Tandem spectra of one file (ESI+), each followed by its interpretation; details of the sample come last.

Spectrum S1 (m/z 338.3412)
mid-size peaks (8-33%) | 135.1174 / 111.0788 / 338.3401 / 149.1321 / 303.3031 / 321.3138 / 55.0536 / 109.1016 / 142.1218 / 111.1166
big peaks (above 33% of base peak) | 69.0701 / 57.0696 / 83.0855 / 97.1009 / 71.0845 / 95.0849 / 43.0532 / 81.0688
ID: C22H44NO+; most likely C22H43NO as [M+H]+. No structure assigned. Likely class: Fatty Acyls. (p = 0.88). Elutes at 14.2 min.
Peak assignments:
- 43.0532 = C3H7+
- 55.0536 = C4H7+
- 57.0696 = C4H9+
- 69.0701 = C5H9+
- 71.0845 = C5H11+
- 81.0688 = C6H9+
- 83.0855 = C6H11+
- 95.0849 = C7H11+
- 97.1009 = C7H13+
- 109.1016 = C8H13+
- 111.1166 = C8H15+
- 135.1174 = C10H15+
- 142.1218 = C8H16NO+
- 149.1321 = C11H17+
- 303.3031 = C22H39+ (loss of H2O + NH3)
- 321.3138 = C22H41O+ (loss of NH3)
- 338.3401 = C22H44NO+ (precursor)

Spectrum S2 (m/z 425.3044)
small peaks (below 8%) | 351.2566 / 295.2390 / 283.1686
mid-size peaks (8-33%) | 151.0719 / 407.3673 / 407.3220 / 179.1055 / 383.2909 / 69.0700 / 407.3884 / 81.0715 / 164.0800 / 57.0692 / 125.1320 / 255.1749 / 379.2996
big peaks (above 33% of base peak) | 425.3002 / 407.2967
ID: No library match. No confident formula. Precursor loses CH2O2 to 379.2996. Small ions: 125.1320 C9H17+, 69.0700 C5H9+, 57.0692 C4H9+. Elutes at 14.2 min.

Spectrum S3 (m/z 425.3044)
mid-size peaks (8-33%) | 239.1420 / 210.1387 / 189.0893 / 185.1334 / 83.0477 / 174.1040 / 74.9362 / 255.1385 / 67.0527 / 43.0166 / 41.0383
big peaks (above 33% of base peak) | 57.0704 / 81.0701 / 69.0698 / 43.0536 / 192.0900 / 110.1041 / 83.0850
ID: Best ion formula, uncertain: C28H41O3+. (p = 0.79). Elutes at 14.2 min.
Peak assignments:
- 41.0383 = C3H5+
- 43.0536 = C3H7+
- 57.0704 = C4H9+
- 69.0698 = C5H9+
- 81.0701 = C6H9+
- 83.0850 = C6H11+
- 174.1040 = C12H14O+•
- 210.1387 = C16H18+•
- 239.1420 = C17H19O+

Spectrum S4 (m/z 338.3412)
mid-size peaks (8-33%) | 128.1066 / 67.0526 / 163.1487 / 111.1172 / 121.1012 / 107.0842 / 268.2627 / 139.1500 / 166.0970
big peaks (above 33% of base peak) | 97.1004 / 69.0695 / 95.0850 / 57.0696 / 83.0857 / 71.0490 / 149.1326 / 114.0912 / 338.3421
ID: C22H44NO+; most likely C22H43NO as [M+H]+. No structure assigned. A better scan would help confirm this. (p = 0.90). Elutes at 14.2 min.
Peak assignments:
- 57.0696 = C4H9+
- 69.0695 = C5H9+
- 71.0490 = C4H7O+
- 83.0857 = C6H11+
- 95.0850 = C7H11+
- 97.1004 = C7H13+
- 111.1172 = C8H15+
- 114.0912 = C6H12NO+
- 121.1012 = C9H13+
- 128.1066 = C7H14NO+
- 149.1326 = C11H17+
- 268.2627 = C17H34NO+ (loss of C5H10)
- 338.3421 = C22H44NO+ (precursor)

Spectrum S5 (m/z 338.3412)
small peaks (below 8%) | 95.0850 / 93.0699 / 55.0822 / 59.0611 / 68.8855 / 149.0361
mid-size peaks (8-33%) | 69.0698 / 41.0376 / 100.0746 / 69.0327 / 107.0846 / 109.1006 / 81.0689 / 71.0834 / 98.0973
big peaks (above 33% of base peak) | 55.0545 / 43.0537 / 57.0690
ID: C22H44NO+; most likely C22H43NO as [M+H]+. No structure assigned. Likely class: Fatty Acyls. (p = 0.89). Elutes at 14.2 min.
Peak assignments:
- 41.0376 = C3H5+
- 43.0537 = C3H7+
- 55.0545 = C4H7+
- 57.0690 = C4H9+
- 69.0327 = C4H5O+
- 69.0698 = C5H9+
- 81.0689 = C6H9+
- 95.0850 = C7H11+
- 100.0746 = C5H10NO+
- 107.0846 = C8H11+
- 109.1006 = C8H13+

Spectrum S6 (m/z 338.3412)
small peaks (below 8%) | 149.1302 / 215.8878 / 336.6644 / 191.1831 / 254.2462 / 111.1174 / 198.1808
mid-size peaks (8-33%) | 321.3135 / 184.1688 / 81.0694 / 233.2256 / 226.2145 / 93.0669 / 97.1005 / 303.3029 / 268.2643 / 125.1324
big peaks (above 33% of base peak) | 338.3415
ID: C22H44NO+; most likely C22H43NO as [M+H]+. No structure assigned. (p = 0.90). Elutes at 14.3 min.
Peak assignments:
- 81.0694 = C6H9+
- 97.1005 = C7H13+
- 111.1174 = C8H15+
- 125.1324 = C9H17+
- 184.1688 = C11H22NO+
- 254.2462 = C16H32NO+ (loss of C6H12)
- 303.3029 = C22H39+ (loss of H2O + NH3)
- 321.3135 = C22H41O+ (loss of NH3)
- 338.3415 = C22H44NO+ (precursor)

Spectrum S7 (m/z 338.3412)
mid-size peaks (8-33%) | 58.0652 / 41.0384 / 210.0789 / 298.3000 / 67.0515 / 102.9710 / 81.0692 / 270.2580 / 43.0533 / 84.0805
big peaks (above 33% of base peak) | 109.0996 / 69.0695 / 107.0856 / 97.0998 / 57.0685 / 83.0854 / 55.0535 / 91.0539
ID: The ion is C22H44NO+. (p = 0.98). Elutes at 14.3 min.
Peak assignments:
- 41.0384 = C3H5+
- 43.0533 = C3H7+
- 55.0535 = C4H7+
- 58.0652 = C3H8N+
- 69.0695 = C5H9+
- 81.0692 = C6H9+
- 83.0854 = C6H11+
- 84.0805 = C5H10N+
- 91.0539 = C7H7+
- 107.0856 = C8H11+

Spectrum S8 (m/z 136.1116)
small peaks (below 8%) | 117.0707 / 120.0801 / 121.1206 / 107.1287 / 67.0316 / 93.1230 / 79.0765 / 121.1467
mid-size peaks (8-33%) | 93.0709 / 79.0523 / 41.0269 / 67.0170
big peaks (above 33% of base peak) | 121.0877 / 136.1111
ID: The ion is C9H14N+. A better scan would help confirm this. (p = 0.98). Elutes at 14.3 min.
Peak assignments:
- 121.0877 = C8H11N+•
- 136.1111 = C9H14N+ (precursor)

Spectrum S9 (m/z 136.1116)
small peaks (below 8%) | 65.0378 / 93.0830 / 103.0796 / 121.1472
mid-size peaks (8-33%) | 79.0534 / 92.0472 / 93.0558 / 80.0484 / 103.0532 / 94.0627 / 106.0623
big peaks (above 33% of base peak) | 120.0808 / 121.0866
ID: The ion is C9H14N+. A better scan would help confirm this. (p = 0.98). Elutes at 14.3 min.
Peak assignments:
- 79.0534 = C6H7+ (loss of C3H7N)
- 80.0484 = C5H6N+ (loss of C4H8)
- 120.0808 = C8H10N+ (loss of CH4)

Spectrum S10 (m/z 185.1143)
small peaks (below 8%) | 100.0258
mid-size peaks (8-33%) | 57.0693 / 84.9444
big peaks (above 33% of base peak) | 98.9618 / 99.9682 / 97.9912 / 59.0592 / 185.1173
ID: Reads as inorganic or metal-containing ion. A better scan would help confirm this. (p = 0.78). Elutes at 14.3 min.

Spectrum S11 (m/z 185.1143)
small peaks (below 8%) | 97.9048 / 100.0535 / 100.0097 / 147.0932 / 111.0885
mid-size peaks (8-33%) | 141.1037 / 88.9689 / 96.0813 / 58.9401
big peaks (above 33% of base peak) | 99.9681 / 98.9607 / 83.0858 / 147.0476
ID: Reads as inorganic or metal-containing ion. A better scan would help confirm this. (p = 0.78). Elutes at 14.3 min.

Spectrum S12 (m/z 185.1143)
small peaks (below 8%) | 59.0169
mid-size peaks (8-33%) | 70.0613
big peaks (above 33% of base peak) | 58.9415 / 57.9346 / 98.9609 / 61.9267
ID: Reads as inorganic or metal-containing ion. (p = 0.80). Elutes at 14.3 min.

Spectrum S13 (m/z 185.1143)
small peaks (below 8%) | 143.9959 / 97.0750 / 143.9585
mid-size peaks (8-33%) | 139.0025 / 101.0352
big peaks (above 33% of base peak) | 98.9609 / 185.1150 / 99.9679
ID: Reads as inorganic or metal-containing ion. (p = 0.80). Elutes at 14.3 min.

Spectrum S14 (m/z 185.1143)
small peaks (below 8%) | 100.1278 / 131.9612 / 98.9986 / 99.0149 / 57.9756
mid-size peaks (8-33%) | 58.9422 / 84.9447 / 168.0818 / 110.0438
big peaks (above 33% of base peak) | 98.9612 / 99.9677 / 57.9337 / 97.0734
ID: Reads as inorganic or metal-containing ion. (p = 0.80). Elutes at 14.3 min.

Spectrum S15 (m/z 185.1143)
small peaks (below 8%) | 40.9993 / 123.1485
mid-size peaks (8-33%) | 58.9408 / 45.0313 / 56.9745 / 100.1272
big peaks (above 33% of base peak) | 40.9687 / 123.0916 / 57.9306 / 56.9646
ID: Reads as inorganic or metal-containing ion. A better scan would help confirm this. (p = 0.78). Elutes at 14.3 min.

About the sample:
Organism: Aspergillus section Flavi
Acquired on: Agilent Quadrupole Time-of-Flight LC/MS
Study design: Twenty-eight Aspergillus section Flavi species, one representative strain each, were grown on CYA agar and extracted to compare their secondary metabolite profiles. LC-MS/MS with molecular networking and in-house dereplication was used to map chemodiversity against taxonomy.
Material: agar culture plugs
Time: 7 days
Extract: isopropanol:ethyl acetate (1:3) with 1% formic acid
Medium: Czapek yeast agar (CYA)
Study: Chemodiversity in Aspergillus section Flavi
